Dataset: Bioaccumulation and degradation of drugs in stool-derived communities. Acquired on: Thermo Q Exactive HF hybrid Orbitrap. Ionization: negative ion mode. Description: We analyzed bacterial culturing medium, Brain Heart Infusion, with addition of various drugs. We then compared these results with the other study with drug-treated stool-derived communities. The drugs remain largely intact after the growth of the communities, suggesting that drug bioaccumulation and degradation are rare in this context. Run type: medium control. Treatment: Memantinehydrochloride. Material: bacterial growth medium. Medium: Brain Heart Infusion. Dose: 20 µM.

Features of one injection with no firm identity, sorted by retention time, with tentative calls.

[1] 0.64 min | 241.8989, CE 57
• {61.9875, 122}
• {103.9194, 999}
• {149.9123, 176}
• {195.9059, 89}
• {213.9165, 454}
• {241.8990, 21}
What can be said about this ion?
Likely inorganic or metal-containing ion.

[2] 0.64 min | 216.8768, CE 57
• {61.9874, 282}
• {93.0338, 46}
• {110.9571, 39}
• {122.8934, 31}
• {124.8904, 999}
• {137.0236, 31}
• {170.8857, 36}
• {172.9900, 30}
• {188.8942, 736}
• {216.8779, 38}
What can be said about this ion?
Likely inorganic or metal-containing ion.

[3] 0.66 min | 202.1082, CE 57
• {55.0178, 64} C3H3O-
• {77.0388, 63} C6H5-
• {91.9299, 75}
• {114.0561, 81} C5H8NO2-
• {116.9279, 97}
• {127.8623, 79}
• {129.0915, 67} C7H13O2-
• {130.0869, 127} C6H12NO2-
• {158.1177, 129} C8H16NO2-
• {202.1082, 999} precursor
What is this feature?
Likely formula C9H17NO4 ([M-H]-, ion C9H16NO4-). Class: Carboxylic acids and derivatives.

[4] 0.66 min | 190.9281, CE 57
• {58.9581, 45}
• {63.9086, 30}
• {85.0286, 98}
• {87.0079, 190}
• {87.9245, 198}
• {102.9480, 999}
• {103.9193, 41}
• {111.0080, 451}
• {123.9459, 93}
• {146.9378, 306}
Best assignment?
Likely inorganic or metal-containing ion.

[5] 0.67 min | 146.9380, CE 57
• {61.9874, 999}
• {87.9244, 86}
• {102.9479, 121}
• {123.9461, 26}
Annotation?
Likely inorganic or metal-containing ion. This scan alone may not settle the call. The spectrum may be mixed.

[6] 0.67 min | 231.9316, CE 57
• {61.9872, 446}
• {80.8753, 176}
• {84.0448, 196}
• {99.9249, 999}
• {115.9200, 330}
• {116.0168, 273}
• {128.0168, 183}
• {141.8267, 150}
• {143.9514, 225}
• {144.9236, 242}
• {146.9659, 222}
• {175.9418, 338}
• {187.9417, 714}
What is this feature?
Likely inorganic or metal-containing ion.

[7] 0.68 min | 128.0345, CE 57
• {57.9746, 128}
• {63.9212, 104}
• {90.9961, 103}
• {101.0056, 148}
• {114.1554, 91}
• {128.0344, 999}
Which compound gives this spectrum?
Ion formula probably C5H6NO3-. May be an in-source fragment.

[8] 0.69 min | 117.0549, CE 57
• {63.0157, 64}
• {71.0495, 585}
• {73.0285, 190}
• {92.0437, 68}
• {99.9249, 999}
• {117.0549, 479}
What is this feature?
Composition C5H9O3-; not identified further.

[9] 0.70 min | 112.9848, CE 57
• {68.9948, 999} CF3-
• {97.9294, 62}
• {112.9849, 40} precursor
What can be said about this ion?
Likely Trifluoroacetic acid, O=C(O)C(F)(F)F (C2HF3O2, [M-H]-). Class: Carboxylic acids and derivatives.
Possible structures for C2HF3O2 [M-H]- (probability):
  Trifluoroacetic acid, O=C(O)C(F)(F)F (0.82)
  not listed (0.18)

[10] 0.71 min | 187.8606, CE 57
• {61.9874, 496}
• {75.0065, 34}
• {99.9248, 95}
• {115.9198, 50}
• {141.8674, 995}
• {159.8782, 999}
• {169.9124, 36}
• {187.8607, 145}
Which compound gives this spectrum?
Likely inorganic or metal-containing ion.

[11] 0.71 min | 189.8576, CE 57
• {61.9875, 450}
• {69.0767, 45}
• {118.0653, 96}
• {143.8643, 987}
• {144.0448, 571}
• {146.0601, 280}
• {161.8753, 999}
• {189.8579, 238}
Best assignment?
Likely inorganic or metal-containing ion. This scan alone may not settle the call.

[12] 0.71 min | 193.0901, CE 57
• {79.9565, 999}
• {80.9642, 91} HO3S-
• {81.9095, 23}
• {193.0899, 995} precursor
Annotation?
Likely formula C8H18O3S ([M-H]-, ion C8H17O3S-). Class: Organic sulfonic acids and derivatives.
Possible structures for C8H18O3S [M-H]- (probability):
  octane-1-sulfonic acid, CCCCCCCCS(=O)(=O)O (0.41)
  2-methylheptane-1-sulfonic acid, CCCCCC(C)CS(=O)(=O)O (0.06)
  3-methylheptane-1-sulfonic acid, CCCCC(C)CCS(=O)(=O)O (0.03)
  not listed (0.50)

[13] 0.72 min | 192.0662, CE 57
• {61.9872, 147}
• {74.0235, 223} C2H4NO2-
• {91.0542, 245} C7H7-
• {103.9481, 62}
• {112.0112, 59}
• {124.9107, 46}
• {130.8414, 49}
• {135.0444, 71} C8H7O2-
• {145.8609, 289}
• {147.0322, 58}
• {147.0440, 270} C9H7O2-
• {148.0755, 90} C9H10NO-
• {163.8721, 159}
• {192.0661, 999} precursor
Identity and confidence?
Composition C10H10NO3-; not identified further. Class: Carboxylic acids and derivatives.

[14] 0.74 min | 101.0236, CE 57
• {55.0179, 999} C3H3O-
• {66.0739, 417}
• {83.0128, 698} C4H3O2-
• {98.9996, 488}
What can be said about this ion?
Ion formula probably C4H5O3-.

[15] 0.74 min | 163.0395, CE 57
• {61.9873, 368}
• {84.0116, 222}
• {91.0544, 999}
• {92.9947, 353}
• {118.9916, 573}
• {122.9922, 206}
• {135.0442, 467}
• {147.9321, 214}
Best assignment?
Composition C9H7O3-; not identified further.

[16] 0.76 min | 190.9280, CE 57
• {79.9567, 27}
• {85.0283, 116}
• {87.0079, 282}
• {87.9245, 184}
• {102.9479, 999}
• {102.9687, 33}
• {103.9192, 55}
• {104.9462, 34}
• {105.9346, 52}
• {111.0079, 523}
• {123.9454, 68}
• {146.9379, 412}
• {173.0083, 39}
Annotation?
Likely inorganic or metal-containing ion.
